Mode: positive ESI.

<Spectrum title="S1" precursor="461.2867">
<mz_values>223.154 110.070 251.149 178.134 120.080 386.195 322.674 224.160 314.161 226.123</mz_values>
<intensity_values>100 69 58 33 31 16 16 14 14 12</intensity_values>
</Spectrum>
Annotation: Ion formula probably C23H37N6O4+. tR 195 s.
Peaks: 178.134 = C10H16N3+ | 223.154 = C11H19N4O+ | 251.149 = C12H19N4O2+ | 314.161 = C16H20N5O2+ | 386.195 = C20H26N4O4+•

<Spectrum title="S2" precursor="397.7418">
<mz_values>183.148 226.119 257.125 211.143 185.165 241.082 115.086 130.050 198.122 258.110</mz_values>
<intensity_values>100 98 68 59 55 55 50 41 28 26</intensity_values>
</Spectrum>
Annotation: Low-mass fragments fit 130.050 C5H8NO3+. No confident formula. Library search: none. tR 196 s.

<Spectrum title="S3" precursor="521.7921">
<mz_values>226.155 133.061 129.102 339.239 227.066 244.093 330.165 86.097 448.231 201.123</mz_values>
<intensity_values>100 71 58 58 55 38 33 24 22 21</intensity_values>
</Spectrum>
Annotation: Low-mass fragments fit 86.097 C5H12N+. No confident formula. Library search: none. tR 197 s.

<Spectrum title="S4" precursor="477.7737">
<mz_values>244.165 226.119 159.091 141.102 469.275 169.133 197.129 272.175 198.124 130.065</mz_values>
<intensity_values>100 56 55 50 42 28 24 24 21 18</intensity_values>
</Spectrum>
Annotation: Low-mass fragments fit 159.091 C10H11N2+, 130.065 C9H8N+. No confident formula. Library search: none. tR 197 s.

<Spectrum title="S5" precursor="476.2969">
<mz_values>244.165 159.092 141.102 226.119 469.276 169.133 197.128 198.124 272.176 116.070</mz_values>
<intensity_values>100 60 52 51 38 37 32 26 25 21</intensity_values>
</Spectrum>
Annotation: Low-mass fragments fit 159.092 C10H11N2+, 116.070 C5H10NO2+. Tentative formulas, best first: C22H42N3O8+, score 0.18. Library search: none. tR 197 s.

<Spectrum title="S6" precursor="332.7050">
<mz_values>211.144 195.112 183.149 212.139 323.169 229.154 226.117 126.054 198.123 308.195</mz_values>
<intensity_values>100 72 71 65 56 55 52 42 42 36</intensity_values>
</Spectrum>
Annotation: No confident formula. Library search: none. tR 197 s.

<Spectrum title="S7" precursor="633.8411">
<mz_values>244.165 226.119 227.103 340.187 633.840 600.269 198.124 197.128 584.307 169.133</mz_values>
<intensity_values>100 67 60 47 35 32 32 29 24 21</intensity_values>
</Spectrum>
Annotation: No confident formula. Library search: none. tR 200 s.

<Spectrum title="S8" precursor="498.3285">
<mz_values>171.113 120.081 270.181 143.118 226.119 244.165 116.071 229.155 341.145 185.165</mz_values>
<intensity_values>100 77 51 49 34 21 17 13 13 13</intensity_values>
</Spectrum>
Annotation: Ion formula probably C24H44N5O6+. tR 203 s.
Peaks: 116.071 = C5H10NO2+ | 120.081 = C8H10N+ | 143.118 = C7H15N2O+ | 171.113 = C8H15N2O2+ | 185.165 = C10H21N2O+ | 229.155 = C11H21N2O3+ | 244.165 = C11H22N3O3+ | 270.181 = C13H24N3O3+ | 341.145 = C14H21N4O6+

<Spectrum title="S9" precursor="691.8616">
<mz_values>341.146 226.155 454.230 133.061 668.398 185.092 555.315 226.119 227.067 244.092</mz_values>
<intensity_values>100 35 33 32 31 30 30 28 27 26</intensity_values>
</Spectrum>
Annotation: No confident formula. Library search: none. tR 211 s.

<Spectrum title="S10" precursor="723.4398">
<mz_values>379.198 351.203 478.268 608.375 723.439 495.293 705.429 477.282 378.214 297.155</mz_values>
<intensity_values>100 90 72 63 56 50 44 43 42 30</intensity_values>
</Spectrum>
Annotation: Precursor loses H2O to 705.429. No confident formula. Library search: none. tR 211 s.

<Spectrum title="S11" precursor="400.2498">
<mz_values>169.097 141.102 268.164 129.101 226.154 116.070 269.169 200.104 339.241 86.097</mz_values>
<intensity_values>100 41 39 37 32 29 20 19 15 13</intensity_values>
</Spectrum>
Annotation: Low-mass fragments fit 116.070 C5H10NO2+, 86.097 C5H12N+. No confident formula. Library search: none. tR 211 s.

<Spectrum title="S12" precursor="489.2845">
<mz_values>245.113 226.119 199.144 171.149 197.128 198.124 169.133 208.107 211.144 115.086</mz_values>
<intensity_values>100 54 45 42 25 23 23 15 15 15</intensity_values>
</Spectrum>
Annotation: Low-mass fragments fit 115.086 C5H11N2O+. No confident formula. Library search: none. tR 213 s.

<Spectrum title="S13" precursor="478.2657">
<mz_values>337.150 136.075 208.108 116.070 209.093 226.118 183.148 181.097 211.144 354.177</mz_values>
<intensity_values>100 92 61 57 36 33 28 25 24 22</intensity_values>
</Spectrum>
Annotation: Low-mass fragments fit 116.070 C5H10NO2+. No confident formula. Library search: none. tR 214 s.

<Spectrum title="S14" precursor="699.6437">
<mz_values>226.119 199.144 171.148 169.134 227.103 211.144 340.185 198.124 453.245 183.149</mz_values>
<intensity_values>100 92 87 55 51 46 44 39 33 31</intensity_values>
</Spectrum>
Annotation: Low-mass fragments fit 169.134 C9H17N2O+. No confident formula. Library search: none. tR 214 s.

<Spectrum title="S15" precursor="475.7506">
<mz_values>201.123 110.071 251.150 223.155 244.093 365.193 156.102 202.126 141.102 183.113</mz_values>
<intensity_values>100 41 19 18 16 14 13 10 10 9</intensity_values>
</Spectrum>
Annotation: Low-mass fragments fit 156.102 C8H14NO2+. No confident formula. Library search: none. tR 218 s.

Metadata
Sample origin: Homo sapiens
Mass spectrometer: maXis
Study design: Untargeted LC-MS/MS metabolomics of human breast milk samples from healthy donors, extracted with methanol-water and run in plates alongside solvent blanks. The deposit is a sample collection without an intervention or group comparison.
Material: breast milk
Method: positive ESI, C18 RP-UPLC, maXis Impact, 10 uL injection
Extract: methanol-water (4:1)
Clinical group: healthy
